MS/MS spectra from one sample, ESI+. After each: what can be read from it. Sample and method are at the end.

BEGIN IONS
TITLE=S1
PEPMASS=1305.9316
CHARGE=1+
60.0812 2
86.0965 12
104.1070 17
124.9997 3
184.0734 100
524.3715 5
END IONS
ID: By mass alone: 104.1070 C5H14NO+, 86.0965 C5H12N+. tR 413 s.

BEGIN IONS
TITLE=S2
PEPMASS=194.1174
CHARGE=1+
58.0656 17 C3H8N+
89.0599 2
107.0492 2 C7H7O+ (C4H9NO lost)
135.0440 59 C8H7O2+ (C3H9N lost)
136.0479 2
194.1176 100 precursor
END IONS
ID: [M]+ of C11H16NO2; best candidate, uncertain: (4-carboxyphenyl)methyl-trimethylazanium, C[N+](C)(C)Cc1ccc(C(=O)O)cc1. tR 416 s.
Chance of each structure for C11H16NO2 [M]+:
(4-carboxyphenyl)methyl-trimethylazanium, C[N+](C)(C)Cc1ccc(C(=O)O)cc1 0.58
(3-carboxyphenyl)methyl-trimethylazanium, C[N+](C)(C)Cc1cccc(C(=O)O)c1 0.06
other 0.36

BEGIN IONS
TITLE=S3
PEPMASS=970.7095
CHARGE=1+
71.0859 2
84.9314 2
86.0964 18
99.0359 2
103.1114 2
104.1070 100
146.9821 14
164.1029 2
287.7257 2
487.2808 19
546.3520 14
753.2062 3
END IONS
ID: By mass alone: 104.1070 C5H14NO+, 86.0964 C5H12N+. tR 416 s.

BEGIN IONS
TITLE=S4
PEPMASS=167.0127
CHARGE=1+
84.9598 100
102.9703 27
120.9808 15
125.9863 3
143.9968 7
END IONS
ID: Reads as inorganic or metal-containing ion. tR 416 s.

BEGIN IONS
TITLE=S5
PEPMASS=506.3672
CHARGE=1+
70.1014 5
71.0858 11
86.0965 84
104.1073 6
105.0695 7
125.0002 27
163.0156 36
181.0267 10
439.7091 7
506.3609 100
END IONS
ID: By mass alone: 105.0695 C8H9+, 104.1073 C5H14NO+, 86.0965 C5H12N+, 71.0858 C5H11+. tR 416 s.

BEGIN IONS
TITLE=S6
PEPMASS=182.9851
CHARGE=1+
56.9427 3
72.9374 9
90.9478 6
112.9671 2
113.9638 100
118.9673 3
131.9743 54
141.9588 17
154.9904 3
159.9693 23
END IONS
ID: Reads as inorganic or metal-containing ion. tR 417 s.

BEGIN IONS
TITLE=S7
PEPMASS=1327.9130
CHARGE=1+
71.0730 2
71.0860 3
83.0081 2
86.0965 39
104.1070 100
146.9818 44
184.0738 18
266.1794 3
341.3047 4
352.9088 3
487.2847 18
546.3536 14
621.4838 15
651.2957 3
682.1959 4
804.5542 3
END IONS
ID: By mass alone: 104.1070 C5H14NO+, 86.0965 C5H12N+. tR 418 s.

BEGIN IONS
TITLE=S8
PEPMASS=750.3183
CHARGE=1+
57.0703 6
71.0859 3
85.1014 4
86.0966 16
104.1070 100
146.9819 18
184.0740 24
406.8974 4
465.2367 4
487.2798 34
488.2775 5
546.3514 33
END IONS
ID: By mass alone: 104.1070 C5H14NO+, 86.0966 C5H12N+, 57.0703 C4H9+. tR 418 s.
